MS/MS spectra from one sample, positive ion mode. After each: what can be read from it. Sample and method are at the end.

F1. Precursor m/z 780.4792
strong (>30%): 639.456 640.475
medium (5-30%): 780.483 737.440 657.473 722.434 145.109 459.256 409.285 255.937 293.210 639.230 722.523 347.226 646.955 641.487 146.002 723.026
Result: Best ion formula, uncertain: C40H72NNaO10P+. RT 7.6 min.
Peaks: 737.440 C38H67NaO10P+ (loss of C2H5N); 780.483 C40H72NNaO10P+ (precursor)

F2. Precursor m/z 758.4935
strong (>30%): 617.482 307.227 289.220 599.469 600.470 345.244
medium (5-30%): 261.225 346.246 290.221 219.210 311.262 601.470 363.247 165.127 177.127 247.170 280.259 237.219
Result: Best ion formula, uncertain: C40H73NO10P+. RT 7.6 min.
Peaks: 165.127 C11H17O+; 177.127 C12H17O+; 219.210 C16H27+; 247.170 C16H23O2+; 307.227 C19H31O3+; 345.244 C22H33O3+; 617.482 C38H65O6+ (loss of C2H8NO4P)

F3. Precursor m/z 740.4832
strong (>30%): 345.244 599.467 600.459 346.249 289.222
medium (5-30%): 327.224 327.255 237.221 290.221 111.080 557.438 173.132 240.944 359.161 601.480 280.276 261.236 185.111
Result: Best ion formula, uncertain: C40H71NO9P+. A better scan would help confirm this. (p = 0.74). RT 7.7 min.
Peaks: 111.080 C7H11O+; 173.132 C13H17+; 237.221 C16H29O+; 327.255 C19H35O4+; 345.244 C22H33O3+; 359.161 C17H28O6P+; 599.467 C38H63O5+ (loss of C2H8NO4P); 601.480 C38H65O5+ (loss of C2H6NO4P)

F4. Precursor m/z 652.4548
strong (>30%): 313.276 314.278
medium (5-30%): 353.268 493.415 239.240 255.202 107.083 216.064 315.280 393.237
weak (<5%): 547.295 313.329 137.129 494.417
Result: Best ion formula, uncertain: C33H67NO9P+. (p = 0.84). RT 7.7 min.
Peaks: 353.268 C21H37O4+

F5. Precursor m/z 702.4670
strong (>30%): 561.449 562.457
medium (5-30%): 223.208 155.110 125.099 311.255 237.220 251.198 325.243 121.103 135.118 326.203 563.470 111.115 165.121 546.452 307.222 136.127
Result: Likely formula C37H68NO9P ([M+H]+, ion C37H69NO9P+). Likely class: Glycerophospholipids. (p = 0.75). RT 7.7 min.
Peaks: 135.118 C10H15+; 237.220 C16H29O+; 546.452 C34H60NO4+ (loss of C3H9O5P); 561.449 C35H61O5+ (loss of C2H8NO4P); 562.457 C31H65NO5P+ (loss of C6H4O4); 563.470 C35H63O5+ (loss of C2H6NO4P)

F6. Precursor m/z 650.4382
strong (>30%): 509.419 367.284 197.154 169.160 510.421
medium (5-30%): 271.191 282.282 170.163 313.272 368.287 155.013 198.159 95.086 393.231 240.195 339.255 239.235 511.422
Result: Best ion formula, uncertain: C33H65NO9P+. Likely class: Glycerophospholipids. (p = 0.75). RT 7.8 min.
Peaks: 95.086 C7H11+; 169.160 C11H21O+; 197.154 C12H21O2+; 239.235 C16H31O+; 240.195 C14H26NO2+; 271.191 C15H27O4+; 313.272 C19H37O3+; 339.255 C20H35O4+; 367.284 C22H39O4+; 509.419 C31H57O5+ (loss of C2H8NO4P)

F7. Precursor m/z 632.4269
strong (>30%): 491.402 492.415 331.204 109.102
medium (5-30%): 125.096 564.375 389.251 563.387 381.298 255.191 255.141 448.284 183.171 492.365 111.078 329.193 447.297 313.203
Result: Likely formula C33H62NO8P ([M+H]+, ion C33H63NO8P+). Likely class: Glycerophospholipids. (p = 0.75). RT 7.9 min.
Peaks: 109.102 C8H13+; 125.096 C8H13O+; 313.203 C17H29O5+; 329.193 C24H25O+; 381.298 C23H41O4+; 448.284 C22H43NO6P+ (loss of C11H20O2); 492.415 C27H59NO4P+ (loss of C6H4O4)

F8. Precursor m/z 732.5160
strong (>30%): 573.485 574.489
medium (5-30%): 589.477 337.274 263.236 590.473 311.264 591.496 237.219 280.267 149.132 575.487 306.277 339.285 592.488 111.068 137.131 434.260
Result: Best ion formula, uncertain: C39H75NO9P+. (p = 0.58). RT 8.0 min.
Peaks: 137.131 C10H17+; 149.132 C11H17+; 263.236 C18H31O+; 306.277 C20H36NO+; 337.274 C21H37O3+; 589.477 C37H66O3P+ (loss of C2H9NO6); 590.473 C36H65NO3P+ (loss of C3H10O6); 591.496 C37H67O5+ (loss of C2H8NO4P); 592.488 C36H67NO3P+ (loss of C3H8O6)

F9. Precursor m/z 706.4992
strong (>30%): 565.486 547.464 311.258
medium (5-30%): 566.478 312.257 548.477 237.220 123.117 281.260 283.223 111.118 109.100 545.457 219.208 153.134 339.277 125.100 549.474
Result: Best ion formula, uncertain: C37H73NO9P+. Likely class: Glycerophospholipids. (p = 0.65). RT 8.1 min.
Peaks: 109.100 C8H13+; 111.118 C8H15+; 123.117 C9H15+; 237.220 C16H29O+; 311.258 C19H35O3+; 545.457 C35H61O4+ (loss of C2H12NO5P); 548.477 C31H67NO4P+ (loss of C6H6O5); 565.486 C35H65O5+ (loss of C2H8NO4P); 566.478 C34H64NO5+ (loss of C3H9O4P)

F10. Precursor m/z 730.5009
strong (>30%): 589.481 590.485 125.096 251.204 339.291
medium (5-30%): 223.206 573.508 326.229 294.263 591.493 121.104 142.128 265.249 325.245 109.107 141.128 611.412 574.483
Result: Likely formula C39H72NO9P ([M+H]+, ion C39H73NO9P+). Likely class: Glycerophospholipids. (p = 0.75). RT 8.2 min.
Peaks: 125.096 C8H13O+; 141.128 C9H17O+; 223.206 C15H27O+; 339.291 C21H39O3+; 573.508 C34H69O6+ (loss of C5H4NO3P); 574.483 C36H64NO4+ (loss of C3H9O5P); 589.481 C37H65O5+ (loss of C2H8NO4P); 591.493 C37H68O3P+ (loss of C2H5NO6)

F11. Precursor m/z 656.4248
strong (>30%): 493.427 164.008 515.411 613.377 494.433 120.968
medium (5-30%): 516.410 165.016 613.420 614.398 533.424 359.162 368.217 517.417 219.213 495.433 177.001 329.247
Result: Likely the lipid PE 28:1 (C33H64NO8P, [M+Na]+). (p = 0.75). RT 8.3 min.
Peaks: 120.968 C2H2O4P+; 164.008 C2H8NNaO4P+; 165.016 C6H6NaO4+; 516.410 C32H54NO4+ (loss of CH10NaO4P); 613.420 C32H63NaO7P+ (loss of HNCO)

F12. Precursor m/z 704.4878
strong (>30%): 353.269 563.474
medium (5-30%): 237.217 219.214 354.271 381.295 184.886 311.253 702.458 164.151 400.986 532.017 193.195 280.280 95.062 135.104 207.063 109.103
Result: Best ion formula, uncertain: C37H71NO9P+. RT 8.3 min.

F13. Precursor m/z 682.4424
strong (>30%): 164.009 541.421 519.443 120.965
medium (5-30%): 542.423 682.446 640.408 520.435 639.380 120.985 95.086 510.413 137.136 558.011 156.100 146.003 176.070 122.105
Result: Likely formula C35H66NO8P ([M+Na]+, ion C35H66NNaO8P+). Likely class: Glycerophospholipids. (p = 0.75). RT 8.4 min.
Peaks: 95.086 C7H11+; 156.100 C6H15NNaO2+; 164.009 C2H8NNaO4P+; 519.443 C33H59O4+ (loss of C2H7NNaO4P); 541.421 C33H58NaO4+ (loss of C2H8NO4P); 682.446 C35H66NNaO8P+ (precursor)

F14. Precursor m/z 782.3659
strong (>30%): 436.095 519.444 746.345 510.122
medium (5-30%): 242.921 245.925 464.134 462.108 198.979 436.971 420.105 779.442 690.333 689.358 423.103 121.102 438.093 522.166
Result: Mass differences fit 2 H2O to 746.345. Fragments with one fitting formula: 121.102 C9H13+. No formula scored well. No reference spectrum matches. RT 8.4 min.

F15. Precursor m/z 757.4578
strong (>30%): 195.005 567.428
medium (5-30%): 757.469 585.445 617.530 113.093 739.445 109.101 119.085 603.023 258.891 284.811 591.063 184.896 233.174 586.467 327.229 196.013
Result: Mass differences fit H2O to 739.445. Fragments with one fitting formula: 109.101 C8H13+. No formula scored well. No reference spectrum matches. RT 8.5 min.

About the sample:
Organism or sample type: Vibrio mediterranei
Mass spectrometer: maXis
Setting: 20 °C
Method: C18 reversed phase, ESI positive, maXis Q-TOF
Treatment: monoculture
Material: bacterial culture
Dataset: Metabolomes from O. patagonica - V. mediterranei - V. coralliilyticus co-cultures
